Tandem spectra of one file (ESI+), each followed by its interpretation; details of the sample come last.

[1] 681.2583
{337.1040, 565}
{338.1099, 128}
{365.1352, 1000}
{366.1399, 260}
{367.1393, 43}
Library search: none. Formula candidates: C29H45O18+, score 0.36. It comes off at 1.6 min.

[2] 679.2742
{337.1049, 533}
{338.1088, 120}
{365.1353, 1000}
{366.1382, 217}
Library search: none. Formula candidates: C35H44NaO12+, score 0.15. It comes off at 2.5 min.

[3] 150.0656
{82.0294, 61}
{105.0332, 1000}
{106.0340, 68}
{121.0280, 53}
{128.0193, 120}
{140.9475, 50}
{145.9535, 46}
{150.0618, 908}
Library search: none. Formula candidates: C7H8N3O+, score 0.55. The first would be C7H7N3O as [M+H]+. Low-mass fragments fit 82.0294 C4H4NO+. It comes off at 2.8 min.

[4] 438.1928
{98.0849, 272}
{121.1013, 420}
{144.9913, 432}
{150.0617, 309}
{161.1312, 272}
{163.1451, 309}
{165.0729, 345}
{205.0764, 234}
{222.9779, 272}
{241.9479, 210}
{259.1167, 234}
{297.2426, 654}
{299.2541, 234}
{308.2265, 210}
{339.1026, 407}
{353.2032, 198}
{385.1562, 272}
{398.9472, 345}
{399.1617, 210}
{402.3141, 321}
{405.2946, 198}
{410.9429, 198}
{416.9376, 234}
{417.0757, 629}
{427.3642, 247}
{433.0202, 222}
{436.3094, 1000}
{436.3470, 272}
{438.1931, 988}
Ion formula probably C23H29NNaO6+. This ion alone may not settle the call. It comes off at 5.1 min.

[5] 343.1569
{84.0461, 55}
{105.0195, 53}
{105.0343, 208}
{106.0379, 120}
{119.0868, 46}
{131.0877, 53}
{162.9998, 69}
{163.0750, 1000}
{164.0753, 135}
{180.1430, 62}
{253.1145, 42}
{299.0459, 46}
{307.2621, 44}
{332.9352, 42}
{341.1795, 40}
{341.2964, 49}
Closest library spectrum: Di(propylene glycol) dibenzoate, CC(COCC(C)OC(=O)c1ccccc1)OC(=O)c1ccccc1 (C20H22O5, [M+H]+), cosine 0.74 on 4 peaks; too weak to name it. No formula scored well. It comes off at 5.7 min.

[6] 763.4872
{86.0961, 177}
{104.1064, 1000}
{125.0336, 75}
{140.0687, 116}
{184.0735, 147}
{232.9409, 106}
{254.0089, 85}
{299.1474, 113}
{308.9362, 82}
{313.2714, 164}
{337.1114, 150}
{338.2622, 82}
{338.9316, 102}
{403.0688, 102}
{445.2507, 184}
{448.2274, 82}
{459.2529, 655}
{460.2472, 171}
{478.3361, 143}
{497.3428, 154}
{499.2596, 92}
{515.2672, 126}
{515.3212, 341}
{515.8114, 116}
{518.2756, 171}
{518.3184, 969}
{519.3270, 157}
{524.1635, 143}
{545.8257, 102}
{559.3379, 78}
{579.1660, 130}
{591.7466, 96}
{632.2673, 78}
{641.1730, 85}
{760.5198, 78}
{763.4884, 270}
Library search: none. No formula scored well. Low-mass fragments fit 104.1064 C5H14NO+, 86.0961 C5H12N+. Possible markers: 104.1064 (choline). It comes off at 6.2 min.

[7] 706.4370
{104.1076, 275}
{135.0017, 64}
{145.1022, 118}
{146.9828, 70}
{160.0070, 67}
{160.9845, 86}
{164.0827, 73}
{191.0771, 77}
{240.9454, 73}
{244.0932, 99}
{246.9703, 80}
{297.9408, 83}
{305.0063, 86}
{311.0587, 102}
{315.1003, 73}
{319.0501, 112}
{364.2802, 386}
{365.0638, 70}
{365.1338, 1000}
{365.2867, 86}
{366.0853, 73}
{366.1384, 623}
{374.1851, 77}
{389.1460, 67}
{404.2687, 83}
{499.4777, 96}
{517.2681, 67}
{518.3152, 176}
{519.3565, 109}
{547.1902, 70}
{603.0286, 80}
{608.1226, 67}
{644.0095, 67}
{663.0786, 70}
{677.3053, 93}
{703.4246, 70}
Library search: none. No formula scored well. Low-mass fragments fit 145.1022 C11H13+, 104.1076 C5H14NO+. Possible markers: 104.1076 (choline). It comes off at 6.2 min.

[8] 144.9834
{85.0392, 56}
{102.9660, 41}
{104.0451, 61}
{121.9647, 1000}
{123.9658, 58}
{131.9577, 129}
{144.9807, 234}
Ion formula probably C5H2N2NaS+. This spectrum alone may not be enough to confirm it. Much of the strong signal is not assigned to this ion. It comes off at 7.2 min.

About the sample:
Species: Homo sapiens
Instrument: impact
Clinical group: healthy
Time: day 24
Material: feces
Method: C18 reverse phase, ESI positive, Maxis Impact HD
Extract: ethanol-water (9:1)
Study: Malawi Legume Study
